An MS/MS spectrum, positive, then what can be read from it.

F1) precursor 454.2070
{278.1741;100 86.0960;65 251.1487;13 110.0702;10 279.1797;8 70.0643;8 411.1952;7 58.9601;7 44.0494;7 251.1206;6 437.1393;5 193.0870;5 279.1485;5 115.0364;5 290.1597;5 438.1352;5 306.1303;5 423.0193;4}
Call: Tentative composition C22H32NO9+. RT 1227 s.
Fragment ions: 44.0494 C2H6N+; 70.0643 C4H8N+; 86.0960 C5H12N+; 251.1487 C11H23O6+; 278.1741 C16H24NO3+; 290.1597 C13H24NO6+

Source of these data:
Species: Homo sapiens
Acquired on: 6545 Q-TOF LC/MS
Study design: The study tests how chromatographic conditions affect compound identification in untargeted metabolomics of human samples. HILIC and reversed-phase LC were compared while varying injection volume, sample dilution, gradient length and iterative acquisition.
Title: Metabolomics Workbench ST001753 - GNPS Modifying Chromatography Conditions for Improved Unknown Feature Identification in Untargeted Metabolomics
